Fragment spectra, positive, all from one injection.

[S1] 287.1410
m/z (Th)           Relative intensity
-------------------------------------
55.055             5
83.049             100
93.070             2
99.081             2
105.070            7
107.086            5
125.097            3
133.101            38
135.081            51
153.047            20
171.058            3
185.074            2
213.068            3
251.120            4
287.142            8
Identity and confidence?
Tentative composition C16H24KO2+. This ion alone may not settle the call. It comes off at 624 s.
Peak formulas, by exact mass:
- m/z 55.055 C4H7+
- m/z 83.049 C5H7O+
- m/z 105.070 C8H9+ (loss of C8H15KO2)
- m/z 107.086 C8H11+ (loss of C8H13KO2)
- m/z 133.101 C10H13+ (loss of C6H11KO2)
- m/z 135.081 C9H11O+ (loss of C7H13KO)
- m/z 287.142 C16H24KO2+ precursor

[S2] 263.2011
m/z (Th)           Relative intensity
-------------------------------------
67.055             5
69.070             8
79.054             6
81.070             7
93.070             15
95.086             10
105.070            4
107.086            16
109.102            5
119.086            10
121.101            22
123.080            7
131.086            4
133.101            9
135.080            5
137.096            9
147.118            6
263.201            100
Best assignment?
By mass alone: 147.118 C11H15+, 137.096 C9H13O+, 135.080 C9H11O+, 133.101 C10H13+, 131.086 C10H11+, 123.080 C8H11O+, 121.101 C9H13+, 119.086 C9H11+, 109.102 C8H13+, 107.086 C8H11+, 105.070 C8H9+, 95.086 C7H11+, 93.070 C7H9+, 81.070 C6H9+, 79.054 C6H7+, 69.070 C5H9+, 67.055 C5H7+. No confident formula. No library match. It comes off at 621 s.

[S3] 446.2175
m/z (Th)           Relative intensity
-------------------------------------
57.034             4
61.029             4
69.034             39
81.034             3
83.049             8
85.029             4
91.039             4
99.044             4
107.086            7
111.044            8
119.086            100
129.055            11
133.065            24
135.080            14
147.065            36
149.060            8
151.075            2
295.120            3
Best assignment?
Tentative composition C24H32NO7+. This ion alone may not settle the call. It comes off at 629 s.
Peak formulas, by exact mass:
- m/z 69.034 C4H5O+
- m/z 83.049 C5H7O+
- m/z 85.029 C4H5O2+
- m/z 107.086 C8H11+
- m/z 111.044 C6H7O2+
- m/z 119.086 C9H11+
- m/z 129.055 C6H9O3+
- m/z 133.065 C9H9O+
- m/z 135.080 C9H11O+
- m/z 147.065 C6H11O4+
- m/z 149.060 C9H9O2+

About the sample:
Source given for the study: 818|Bacteroides thetaiotaomicron
MS platform: Q Exactive
Extract: C18 SPE, methanol-water (1:1)
Method: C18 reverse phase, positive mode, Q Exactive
Treatment: Pickles extract
Time: 0 h
Medium: PSB
Data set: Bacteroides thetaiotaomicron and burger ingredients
